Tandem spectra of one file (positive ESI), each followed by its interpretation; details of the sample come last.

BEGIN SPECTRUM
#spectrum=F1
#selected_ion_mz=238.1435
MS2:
{81.0706, 337}
{109.0643, 1127} C7H9O+
{119.0855, 680} C9H11+
{121.0878, 530}
{135.0806, 661} C9H11O+
{136.1119, 2971} C9H14N+
{137.0945, 817}
{137.1157, 349}
{148.0759, 2741} C9H10NO+ (loss of C4H10O2)
{149.0811, 379}
{150.1270, 471} C10H16N+ (loss of C3H4O3)
{151.1312, 307}
{178.1218, 9999} C11H16NO+ (loss of C2H4O2)
{179.1239, 673}
{238.1440, 1276} C13H20NO3+ (precursor)
END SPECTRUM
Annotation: C13H20NO3+; most likely C13H19NO3 as [M+H]+. No structure assigned. (p = 0.88). Retention 5.4 min.

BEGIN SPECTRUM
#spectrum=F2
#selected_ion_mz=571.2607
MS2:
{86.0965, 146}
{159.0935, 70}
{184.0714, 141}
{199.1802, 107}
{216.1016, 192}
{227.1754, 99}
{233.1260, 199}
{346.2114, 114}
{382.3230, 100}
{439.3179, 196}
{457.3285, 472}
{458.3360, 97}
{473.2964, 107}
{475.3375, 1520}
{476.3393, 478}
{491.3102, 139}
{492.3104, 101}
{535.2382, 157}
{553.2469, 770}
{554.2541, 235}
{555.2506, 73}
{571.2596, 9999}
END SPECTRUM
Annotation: Losses from the precursor: 2 H2O to 535.2382. Low-mass fragments fit 86.0965 C5H12N+. Retention 5.4 min.

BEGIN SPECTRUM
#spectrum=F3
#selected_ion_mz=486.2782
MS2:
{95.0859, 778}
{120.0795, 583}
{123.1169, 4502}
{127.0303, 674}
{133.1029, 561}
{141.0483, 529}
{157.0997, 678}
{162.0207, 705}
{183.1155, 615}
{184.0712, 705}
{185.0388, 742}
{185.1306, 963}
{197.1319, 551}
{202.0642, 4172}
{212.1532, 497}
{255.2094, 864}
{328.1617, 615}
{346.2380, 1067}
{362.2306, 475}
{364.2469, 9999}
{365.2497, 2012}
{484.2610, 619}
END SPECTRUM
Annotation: Low-mass fragments fit 123.1169 C9H15+, 95.0859 C7H11+. Retention 5.5 min.

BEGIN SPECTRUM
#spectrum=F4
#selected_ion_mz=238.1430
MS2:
{94.0653, 355}
{109.0658, 777}
{119.0858, 1100} C9H11+
{135.0822, 359}
{136.1118, 2416} C9H14N+
{148.0743, 3034} C9H10NO+ (loss of C4H10O2)
{149.0818, 477}
{150.1270, 729} C10H16N+ (loss of C3H4O3)
{178.1223, 9999} C11H16NO+ (loss of C2H4O2)
{179.1238, 616}
{238.1434, 1045} C13H20NO3+ (precursor)
END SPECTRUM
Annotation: C13H20NO3+; most likely C13H19NO3 as [M+H]+. No structure assigned. (p = 0.89). Retention 5.5 min.

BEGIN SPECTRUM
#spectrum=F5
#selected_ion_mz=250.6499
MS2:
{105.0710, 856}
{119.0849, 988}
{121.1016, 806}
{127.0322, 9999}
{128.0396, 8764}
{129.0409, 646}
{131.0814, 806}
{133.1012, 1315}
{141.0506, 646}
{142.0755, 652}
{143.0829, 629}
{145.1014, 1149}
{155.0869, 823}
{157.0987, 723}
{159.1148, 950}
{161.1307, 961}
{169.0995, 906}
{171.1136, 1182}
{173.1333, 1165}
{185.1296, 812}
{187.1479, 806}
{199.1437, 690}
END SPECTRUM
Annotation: No annotation. Retention 5.5 min.

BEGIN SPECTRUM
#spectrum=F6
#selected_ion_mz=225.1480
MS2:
{95.0489, 9999} C6H7O+
{95.0855, 2134} C7H11+
{109.0993, 392}
{137.0944, 2693}
{151.1115, 1437} C10H15O+ (loss of C3H6O2)
{179.1075, 3408}
{225.1510, 412}
END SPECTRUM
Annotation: Best ion formula, uncertain: C13H21O3+. (p = 0.68). Retention 5.5 min.

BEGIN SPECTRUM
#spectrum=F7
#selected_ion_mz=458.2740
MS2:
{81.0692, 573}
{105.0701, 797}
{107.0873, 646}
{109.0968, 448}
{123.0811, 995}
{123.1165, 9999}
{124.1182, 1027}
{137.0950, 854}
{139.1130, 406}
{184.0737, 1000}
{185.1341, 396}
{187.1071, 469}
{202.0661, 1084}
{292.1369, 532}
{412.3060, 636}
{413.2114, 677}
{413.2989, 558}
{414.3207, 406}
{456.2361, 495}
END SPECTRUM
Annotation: Low-mass fragments fit 123.1165 C9H15+, 105.0701 C8H9+, 81.0692 C6H9+. Retention 5.6 min.

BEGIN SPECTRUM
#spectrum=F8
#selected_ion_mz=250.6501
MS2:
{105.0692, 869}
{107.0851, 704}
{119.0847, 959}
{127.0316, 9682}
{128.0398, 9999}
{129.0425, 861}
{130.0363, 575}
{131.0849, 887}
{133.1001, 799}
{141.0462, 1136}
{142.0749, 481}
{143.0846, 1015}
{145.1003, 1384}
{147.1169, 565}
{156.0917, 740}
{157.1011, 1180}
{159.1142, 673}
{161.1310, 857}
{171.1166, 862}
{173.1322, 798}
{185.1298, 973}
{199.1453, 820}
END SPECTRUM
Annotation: No confident match or formula. Retention 5.6 min.

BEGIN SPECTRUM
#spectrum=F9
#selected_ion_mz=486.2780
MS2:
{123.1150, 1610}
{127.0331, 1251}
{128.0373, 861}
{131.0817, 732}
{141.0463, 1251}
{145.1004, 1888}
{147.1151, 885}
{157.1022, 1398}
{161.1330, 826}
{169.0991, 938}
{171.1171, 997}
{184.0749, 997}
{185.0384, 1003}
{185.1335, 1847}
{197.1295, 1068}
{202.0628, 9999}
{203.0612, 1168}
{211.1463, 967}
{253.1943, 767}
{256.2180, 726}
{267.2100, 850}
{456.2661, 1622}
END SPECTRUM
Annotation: Losses from the precursor: CH2O to 456.2661. Low-mass fragments fit 171.1171 C13H15+, 145.1004 C11H13+. Retention 5.6 min.

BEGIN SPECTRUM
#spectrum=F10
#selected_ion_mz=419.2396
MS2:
{123.0386, 256}
{123.1183, 204}
{140.0521, 332}
{143.0854, 199} C11H11+
{147.0793, 392} C10H11O+
{160.1128, 244}
{172.1219, 192}
{177.0881, 596} C9H14NaO2+
{184.0718, 298} C9H12O4+•
{217.0805, 283}
{221.1134, 630} C11H18NaO3+
{258.1555, 315}
{279.1180, 695}
{280.1191, 192}
{299.1988, 382}
{357.2105, 320}
{375.2152, 207}
{401.2298, 2302} C22H34NaO5+ (loss of H2O)
{402.2289, 510}
{417.2239, 207}
{419.2401, 9999} C22H36NaO6+ (precursor)
END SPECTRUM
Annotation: Best ion formula, uncertain: C22H36NaO6+. (p = 0.68). Retention 5.6 min.

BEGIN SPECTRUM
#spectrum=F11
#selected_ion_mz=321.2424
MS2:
{109.0632, 578}
{122.0722, 343}
{123.0793, 381}
{135.0793, 494} C9H11O+
{137.0952, 367}
{151.1115, 9999} C10H15O+
{152.1148, 1594}
{179.1414, 820}
{265.1773, 698}
{303.2310, 355}
{321.2407, 1211} C20H33O3+ (precursor)
END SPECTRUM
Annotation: C20H33O3+; most likely C20H32O3 as [M+H]+. No structure assigned. (p = 0.88). Retention 5.8 min.
Candidates for C20H32O3 [M+H]+, with the chance of each: 11-(3,4-dimethyl-5-propylfuran-2-yl)undec-10-enoic acid, CCCc1oc(C=CCCCCCCCCC(=O)O)c(C)c1C 36% | none of these 64%

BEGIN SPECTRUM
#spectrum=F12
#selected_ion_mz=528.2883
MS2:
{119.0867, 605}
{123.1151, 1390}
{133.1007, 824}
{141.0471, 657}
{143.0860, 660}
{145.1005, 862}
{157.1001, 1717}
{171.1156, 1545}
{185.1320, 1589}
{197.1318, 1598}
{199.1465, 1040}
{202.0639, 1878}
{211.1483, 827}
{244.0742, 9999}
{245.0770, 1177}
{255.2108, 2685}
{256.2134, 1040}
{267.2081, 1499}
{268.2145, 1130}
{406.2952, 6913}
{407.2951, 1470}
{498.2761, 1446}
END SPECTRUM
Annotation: Losses from the precursor: CH2O to 498.2761. Low-mass fragments fit 171.1156 C13H15+, 157.1001 C12H13+, 145.1005 C11H13+, 133.1007 C10H13+. Retention 6.1 min.

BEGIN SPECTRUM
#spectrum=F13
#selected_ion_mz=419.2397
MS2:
{107.0848, 366}
{109.0659, 1059}
{123.0800, 438} C8H11O+
{123.1165, 876} C9H15+
{124.1211, 768}
{126.0209, 433}
{133.0624, 1474} C7H10NaO+
{136.0497, 920}
{150.1005, 782}
{176.0835, 657}
{177.0845, 1599}
{191.1051, 442}
{205.0832, 1416} C10H14NaO3+
{221.0775, 666} C10H14NaO4+
{221.1137, 9999} C11H18NaO3+
{222.1171, 1456}
{345.2382, 536} C20H34NaO3+ (loss of C2H2O3)
{419.2368, 2413} C22H36NaO6+ (precursor)
END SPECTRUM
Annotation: Best ion formula, uncertain: C22H36NaO6+. (p = 0.70). Retention 6.1 min.

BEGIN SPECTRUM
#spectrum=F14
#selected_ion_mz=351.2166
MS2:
{85.0647, 608} C5H9O+
{93.0699, 569} C7H9+
{107.0841, 444}
{109.0650, 1239} C7H9O+
{109.1025, 439}
{119.0855, 525} C9H11+
{121.0649, 371}
{121.1012, 820} C9H13+
{123.0779, 2237}
{123.1145, 2010}
{127.0305, 472}
{135.0771, 439}
{143.0841, 386}
{145.1024, 395}
{147.0771, 424}
{151.1136, 381}
{163.1103, 853} C11H15O+
{179.1420, 9999} C12H19O+
{180.1459, 1412}
{181.1508, 386}
{293.2092, 1572} C18H29O3+ (loss of C2H2O2)
{349.2735, 3398}
END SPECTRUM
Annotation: Best ion formula, uncertain: C20H31O5+. (p = 0.76). Retention 6.1 min.

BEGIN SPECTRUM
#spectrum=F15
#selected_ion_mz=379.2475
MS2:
{81.0704, 1009} C6H9+
{91.0543, 1444} C7H7+
{93.0703, 1629} C7H9+
{95.0860, 1373} C7H11+
{105.0695, 2010} C8H9+
{107.0860, 2254} C8H11+
{109.0647, 1406} C7H9O+
{109.1012, 6098} C8H13+
{111.0440, 1415} C6H7O2+
{119.0844, 2245} C9H11+
{121.1004, 1697} C9H13+
{123.0803, 3564} C8H11O+
{123.1164, 9999} C9H15+
{124.1196, 1466}
{125.0957, 1537} C8H13O+
{127.1106, 1752} C8H15O+
{133.1005, 1102} C10H13+
{135.0787, 2993}
{137.0959, 1979} C9H13O+
{149.0961, 1489} C10H13O+
{151.1102, 1671}
{181.1214, 1476} C11H17O2+
END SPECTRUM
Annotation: C22H35O5+; most likely C22H34O5 as [M+H]+. No structure assigned. (p = 0.76). Retention 6.1 min.

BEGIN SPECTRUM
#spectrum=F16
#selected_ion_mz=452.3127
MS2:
{86.0968, 1562} C5H12N+
{104.1070, 8280} C5H14NO+
{105.1099, 653}
{124.9991, 3601} C2H6O4P+
{166.0633, 342}
{184.0726, 9999} C5H15NO4P+
{185.0759, 643}
{452.3128, 4597} C22H47NO6P+ (precursor)
END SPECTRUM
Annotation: Tentatively the lipid LPC O-14:1 (C22H46NO6P, [M+H]+). (p = 0.57). Retention 6.3 min.

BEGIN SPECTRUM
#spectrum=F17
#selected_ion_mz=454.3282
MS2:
{86.0961, 1251} C5H12N+
{104.1066, 8749} C5H14NO+
{105.1103, 486}
{124.9991, 2883} C2H6O4P+
{184.0723, 9999} C5H15NO4P+
{185.0749, 511}
{454.3287, 6655} C22H49NO6P+ (precursor)
END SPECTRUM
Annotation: Probably LPC O-14:0, C22H48NO6P, as [M+H]+. (p = 0.80). Retention 6.5 min.

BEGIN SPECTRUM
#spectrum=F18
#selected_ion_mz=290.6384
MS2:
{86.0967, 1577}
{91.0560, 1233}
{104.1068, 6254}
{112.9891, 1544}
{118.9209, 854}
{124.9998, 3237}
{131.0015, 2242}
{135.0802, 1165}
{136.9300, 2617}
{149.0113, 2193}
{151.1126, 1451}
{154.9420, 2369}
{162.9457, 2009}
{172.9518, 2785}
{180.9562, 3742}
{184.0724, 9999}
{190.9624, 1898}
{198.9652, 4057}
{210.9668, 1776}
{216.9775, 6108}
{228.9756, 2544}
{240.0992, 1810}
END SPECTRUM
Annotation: Low-mass fragments fit 86.0967 C5H12N+. Retention 6.5 min.

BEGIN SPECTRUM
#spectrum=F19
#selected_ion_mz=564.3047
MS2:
{86.0969, 514} C5H12N+
{104.1065, 3398} C5H14NO+
{146.9811, 2021} C2H5NaO4P+
{184.0721, 842}
{341.1757, 508}
{359.2577, 534} C23H35O3+
{505.2320, 9999} C25H39NaO7P+ (loss of C3H9N)
{506.2357, 3174}
{507.2365, 513}
{524.3136, 433} C28H47NO6P+ (loss of HNaO)
{564.3051, 1360} C28H48NNaO7P+ (precursor)
END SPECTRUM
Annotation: Probably LPC 20:5, C28H48NO7P, as [M+Na]+. (p = 0.73). Retention 6.6 min.

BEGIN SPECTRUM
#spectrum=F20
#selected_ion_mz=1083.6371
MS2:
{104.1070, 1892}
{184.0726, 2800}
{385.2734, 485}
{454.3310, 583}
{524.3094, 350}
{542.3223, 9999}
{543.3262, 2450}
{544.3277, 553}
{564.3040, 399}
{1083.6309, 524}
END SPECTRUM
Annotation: Best ion formula, uncertain: C56H97N2O14P2+. Much of the strong signal is not assigned to this ion. Retention 6.6 min.

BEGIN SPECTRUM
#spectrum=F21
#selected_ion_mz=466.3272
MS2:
{86.0941, 594}
{104.1071, 7773} C5H14NO+
{105.1094, 605}
{122.0269, 476}
{124.9990, 2678} C2H6O4P+
{184.0735, 9999} C5H15NO4P+
{185.0764, 552}
{231.2113, 535}
{241.0304, 499}
{294.2782, 664} C19H36NO+
{344.2268, 535}
{424.1743, 599}
{463.3221, 875}
{463.3587, 611}
{466.3297, 6850} C23H49NO6P+ (precursor)
END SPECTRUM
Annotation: Tentatively the lipid LPC O-15:1 (C23H48NO6P, [M+H]+). (p = 0.82). Retention 6.6 min.

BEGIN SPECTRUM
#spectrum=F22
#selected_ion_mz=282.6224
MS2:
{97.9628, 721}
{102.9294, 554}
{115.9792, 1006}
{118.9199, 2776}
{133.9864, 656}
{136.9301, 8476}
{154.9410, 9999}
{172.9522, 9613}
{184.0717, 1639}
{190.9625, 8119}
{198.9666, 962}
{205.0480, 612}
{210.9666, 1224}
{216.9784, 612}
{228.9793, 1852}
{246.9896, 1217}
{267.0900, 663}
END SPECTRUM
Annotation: Reads as inorganic or metal-containing ion. (p = 0.80). Retention 6.7 min.

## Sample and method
Source given for the study: food metagenome
MS platform: maXis
Sample: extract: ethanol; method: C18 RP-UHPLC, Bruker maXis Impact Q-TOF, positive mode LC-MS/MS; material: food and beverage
Project: Global Foodomics dataset 3500
